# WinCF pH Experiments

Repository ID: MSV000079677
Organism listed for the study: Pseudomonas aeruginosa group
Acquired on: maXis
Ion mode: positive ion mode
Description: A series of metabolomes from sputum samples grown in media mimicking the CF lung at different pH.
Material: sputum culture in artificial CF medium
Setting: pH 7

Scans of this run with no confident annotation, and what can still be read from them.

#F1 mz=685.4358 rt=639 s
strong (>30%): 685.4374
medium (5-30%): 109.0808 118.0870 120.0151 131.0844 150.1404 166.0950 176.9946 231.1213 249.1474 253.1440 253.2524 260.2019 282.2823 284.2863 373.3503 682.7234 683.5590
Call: Composition C42H63NaO4P+; not identified further. This ion alone may not settle the call.

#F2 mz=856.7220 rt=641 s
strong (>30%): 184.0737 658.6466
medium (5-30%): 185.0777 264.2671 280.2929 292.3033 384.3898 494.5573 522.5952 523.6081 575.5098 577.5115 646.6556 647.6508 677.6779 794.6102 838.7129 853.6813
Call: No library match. No formula scored well. Neutral losses: H2O to 838.7129.

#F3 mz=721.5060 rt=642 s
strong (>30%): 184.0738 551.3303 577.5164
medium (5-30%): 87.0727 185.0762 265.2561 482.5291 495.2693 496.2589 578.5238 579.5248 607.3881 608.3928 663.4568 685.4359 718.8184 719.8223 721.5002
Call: Tentative composition C44H70N2O4P+. This ion alone may not settle the call. Confidence 0.60.
Annotated peaks: m/z 721.5002 C44H70N2O4P+ precursor; m/z 663.4568 C42H64O4P+ loss of C2H6N2; m/z 607.3881 C38H56O4P+ loss of C6H14N2; m/z 579.5248 C39H67N2O+ loss of C5H3O3P; m/z 551.3303 C34H48O4P+ loss of C10H22N2; m/z 496.2589 C29H39NO4P+

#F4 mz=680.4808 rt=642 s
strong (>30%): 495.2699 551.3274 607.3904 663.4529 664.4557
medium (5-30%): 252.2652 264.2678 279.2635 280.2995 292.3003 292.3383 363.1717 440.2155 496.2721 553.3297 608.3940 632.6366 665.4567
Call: Tentative composition C42H67NO4P+. Class: Organic phosphoric acids and derivatives. Confidence 0.57.
Annotated peaks: m/z 663.4529 C42H64O4P+ loss of NH3; m/z 607.3904 C38H56O4P+ loss of C4H11N; m/z 551.3274 C34H48O4P+ loss of C8H19N; m/z 496.2721 C30H41O4P+•; m/z 292.3003 C20H38N+; m/z 280.2995 C19H38N+; m/z 264.2678 C18H34N+

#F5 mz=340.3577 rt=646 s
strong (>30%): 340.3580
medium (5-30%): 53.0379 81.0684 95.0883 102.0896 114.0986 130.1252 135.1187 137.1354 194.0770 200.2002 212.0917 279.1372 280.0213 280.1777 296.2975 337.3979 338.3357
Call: Tentative composition C22H46NO+.

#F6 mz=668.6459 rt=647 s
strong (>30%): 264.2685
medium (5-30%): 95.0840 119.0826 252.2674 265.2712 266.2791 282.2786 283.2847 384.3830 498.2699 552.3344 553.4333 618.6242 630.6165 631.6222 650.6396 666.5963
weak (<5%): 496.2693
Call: Tentatively the lipid Cer 42:1;O3 (C42H83NO4, [M+H]+). The selected precursor is its M+2 isotope peak. Confidence 0.56.

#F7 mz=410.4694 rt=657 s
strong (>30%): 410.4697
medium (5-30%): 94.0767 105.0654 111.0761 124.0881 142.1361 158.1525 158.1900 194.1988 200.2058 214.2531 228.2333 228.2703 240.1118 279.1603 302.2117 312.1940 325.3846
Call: Tentative composition C28H60N+. A better scan would help confirm this.

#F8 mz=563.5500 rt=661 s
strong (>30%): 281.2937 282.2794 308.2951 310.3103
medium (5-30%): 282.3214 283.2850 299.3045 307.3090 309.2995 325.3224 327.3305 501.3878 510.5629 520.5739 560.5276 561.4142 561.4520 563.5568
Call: Tentative composition C36H71N2O2+. A better scan would help confirm this.
